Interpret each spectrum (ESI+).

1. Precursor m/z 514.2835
95.0854	58 C7H11+
107.0854	59 C8H11+
119.0856	64 C9H11+
121.1012	45 C9H13+
123.0803	62 C8H11O+
126.0220	999 C2H8NO3S+
133.1012	91 C10H13+
145.1012	53 C11H13+
147.1167	71 C11H15+
157.1011	49 C12H13+
159.1167	84 C12H15+
161.1323	49 C12H17+
175.1116	46 C12H15O+
185.1323	51 C14H17+
199.1481	75 C15H19+
208.0637	151 C7H14NO4S+
209.1323	72 C16H17+
211.1481	88 C16H19+
213.1637	69 C16H21+
223.1480	45 C17H19+
225.1634	86 C17H21+
227.1429	91 C16H19O+
229.1583	110 C16H21O+
243.1738	136 C17H23O+
317.2261	61 C24H29+
319.2409	75 C24H31+
335.2360	247 C24H31O+
336.2393	73
337.2516	159 C24H33O+
353.2470	300 C24H33O2+
354.2504	92
460.2514	58 C26H38NO4S+ (loss of 3 H2O)
462.2671	186
478.2620	292 C26H40NO5S+ (loss of 2 H2O)
479.2654	105
480.2752	68
-> Likely CC(CCC(=O)NCCS(=O)(=O)O)C1CCC2C3C(O)CC4CC(=O)CCC4(C)C3CC(O)C12C or a close isomer (C26H43NO7S, [M+H]+). Likely class: Steroids and steroid derivatives. Retention time: 199 s.

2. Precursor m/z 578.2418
81.0706	83 C6H9+
85.0654	42 C5H9O+
86.0973	103 C5H12N+
95.0865	86 C7H11+
105.0707	75 C8H9+
107.0855	130 C8H11+
119.0870	90
121.1028	84
126.0220	968 C2H8NO3S+
133.1029	111
147.1190	86
157.1034	71
159.1188	204
161.1340	75
171.1178	55 C13H15+
185.1347	94 C11H21S+
187.1507	66 C11H23S+
199.1486	147 C15H19+
208.0639	208 C7H14NO4S+
209.1326	244 C16H17+
211.1508	110 C13H23S+
213.1639	237 C16H21+
223.1514	82 C14H23S+
225.1635	122 C17H21+
227.1433	270 C16H19O+
227.1833	118 C14H27S+
229.1622	88 C13H25OS+
241.1607	69 C14H25OS+
241.1986	92 C15H29S+
319.2416	408 C24H31+
320.2502	119 C24H32+•
337.2520	774 C24H33O+
338.2564	209
462.2667	999 C22H40NO9+
463.2698	362
464.2777	83
-> Tentatively 3-Sulfocholyltaurine, CC(CCC(=O)NCCS(=O)(=O)O)C1CCC2C3C(O)CC4CC(OS(=O)(=O)O)CCC4(C)C3CC(O)C12C or a related isomer (C26H45NO10S2, [M+H-H2O]+). Likely class: Steroids and steroid derivatives. Retention time: 199 s.
Candidates, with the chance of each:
3-Sulfocholyltaurine, CC(CCC(=O)NCCS(=O)(=O)O)C1CCC2C3C(O)CC4CC(OS(=O)(=O)O)CCC4(C)C3CC(O)C12C as [M+H-H2O]+ 0.20
CC(CCC(=O)NCCS(=O)(=O)O)C1CCC2C3C(OS(=O)(=O)O)CC4CC(O)CCC4(C)C3CC(O)C12C as [M+H-H2O]+ 0.07
CC(CCC(=O)NCCS(=O)(=O)O)C1CCC2C3C(O)C=C4CC(OS(=O)(=O)O)CCC4(C)C3CCC12C as [M+H]+ 0.06
something else 0.67

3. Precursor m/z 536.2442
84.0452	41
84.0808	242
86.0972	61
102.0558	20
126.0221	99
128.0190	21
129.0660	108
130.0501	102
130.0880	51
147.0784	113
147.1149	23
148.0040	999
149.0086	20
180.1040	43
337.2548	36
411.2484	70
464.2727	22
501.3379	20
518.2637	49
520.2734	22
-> By mass alone: 130.0501 C5H8NO3+, 86.0972 C5H12N+, 84.0808 C5H10N+. Retention time: 200 s.

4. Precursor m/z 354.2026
69.0707	29
70.0654	134 C4H8N+
72.0816	32
81.0707	38
86.0965	216 C5H12N+
93.0709	32
95.0864	39
105.0709	29
107.0868	43
109.1023	28
116.0707	809 C5H10NO2+
117.0753	45
119.0872	32
121.1022	27
126.0237	30
135.1185	32
145.1031	27
157.1003	75 C12H13+
159.1183	26
161.1342	27
183.1520	116
211.1163	44
211.1442	999 C11H19N2O2+
212.1479	132
229.1231	51 C15H17O2+
231.1379	100 C15H19O2+
239.1424	28
267.1779	40
274.1797	128
312.1949	183
313.2004	58
354.2036	209 precursor
-> C17H28N3O5+; most likely C17H27N3O5 as [M+H]+. No structure assigned. Retention time: 200 s.

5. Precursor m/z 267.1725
69.0702	90 C5H9+
81.0707	149 C6H9+
83.0860	52 C6H11+
84.0817	67
95.0855	164 C7H11+
102.0921	31
105.0706	28
107.0866	83 C8H11+
109.1024	68
119.0864	30
123.1183	113
133.1029	63
143.0864	29
143.0961	57
145.0512	29
145.1025	40
147.0822	30
167.0878	59
169.1035	126
173.0988	74
183.1196	56
187.1144	87
193.1039	80
195.1194	28
197.0992	68
199.1149	56
202.1105	82
205.1612	29
207.1205	50
209.1359	206
211.1116	999 C15H15O+ (loss of C4H8)
212.1186	165 C15H16O+•
225.1309	64
233.1530	110
249.1646	108 C19H21+ (loss of H2O)
267.1742	339 precursor
-> C19H23O+; most likely C19H24O2 as [M+H-H2O]+. No structure assigned. This scan alone may not settle the call. Retention time: 200 s.
Candidates, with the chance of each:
Methyltrienolone, CC1(O)CCC2C3CCC4=CC(=O)CCC4=C3C=CC21C as [M+H-H2O]+ 0.26
2-(3-methylbut-2-enyl)-5-(2-phenylethyl)phenol, CC(C)=CCc1ccc(CCc2ccccc2)cc1O as [M+H]+ 0.13
something else 0.61

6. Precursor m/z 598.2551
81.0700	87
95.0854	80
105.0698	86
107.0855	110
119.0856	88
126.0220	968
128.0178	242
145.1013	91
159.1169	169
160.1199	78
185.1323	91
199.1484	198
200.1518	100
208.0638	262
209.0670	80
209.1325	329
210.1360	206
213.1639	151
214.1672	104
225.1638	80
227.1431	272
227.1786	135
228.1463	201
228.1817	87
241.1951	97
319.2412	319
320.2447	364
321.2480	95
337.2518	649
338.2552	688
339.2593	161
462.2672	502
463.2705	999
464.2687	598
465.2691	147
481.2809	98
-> By mass alone: 159.1169 C12H15+, 145.1013 C11H13+, 119.0856 C9H11+, 107.0855 C8H11+, 105.0698 C8H9+, 95.0854 C7H11+, 81.0700 C6H9+. Retention time: 199 s.

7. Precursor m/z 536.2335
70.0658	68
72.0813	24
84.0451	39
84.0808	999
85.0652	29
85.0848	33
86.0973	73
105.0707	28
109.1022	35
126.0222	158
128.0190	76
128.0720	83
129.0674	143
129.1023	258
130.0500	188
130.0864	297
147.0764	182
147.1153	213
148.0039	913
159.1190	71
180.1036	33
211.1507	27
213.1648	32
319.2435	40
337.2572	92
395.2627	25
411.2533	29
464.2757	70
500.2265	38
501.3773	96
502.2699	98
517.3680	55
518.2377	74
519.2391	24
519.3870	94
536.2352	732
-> By mass alone: 130.0500 C5H8NO3+, 86.0973 C5H12N+, 84.0808 C5H10N+, 70.0658 C4H8N+. Retention time: 197 s.

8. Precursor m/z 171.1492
55.0551	65 C4H7+
69.0706	43 C5H9+
72.0446	578 C3H6NO+ (loss of C6H13N)
83.0856	156 C6H11+ (loss of C3H8N2O)
89.0709	885 C3H9N2O+ (loss of C6H10)
90.0748	22
99.0039	34
109.1018	20
111.0450	21
122.0207	143
125.9618	33
130.9665	74
132.0052	51
148.9789	149
150.0141	254
171.1490	999 precursor
-> Tentatively 3-Cyclohexyl-1,1-dimethylurea, CN(C)C(=O)NC1CCCCC1 (C9H18N2O, [M+H]+). Retention time: 199 s.
Candidates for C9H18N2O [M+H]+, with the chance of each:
3-Cyclohexyl-1,1-dimethylurea, CN(C)C(=O)NC1CCCCC1 0.62
something else 0.38

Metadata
Source: Mus musculus
Mass spectrometer: Q-Exactive
Preparation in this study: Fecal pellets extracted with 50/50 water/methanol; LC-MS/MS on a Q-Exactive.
Setting: On counter
Genotype: LDLR knockout
Medium: high-fat diet
Treatment: room air control
Time: collection 7
Extract: 50/50 water/methanol
Dose: 8 weeks
Latitude and longitude as deposited: 32.84 N, 117.26 W
Cage: 4
Material: feces
Dataset: Mouse Fecal Metabolites
Tags: Mouse, Fecal, Feces
MassIVE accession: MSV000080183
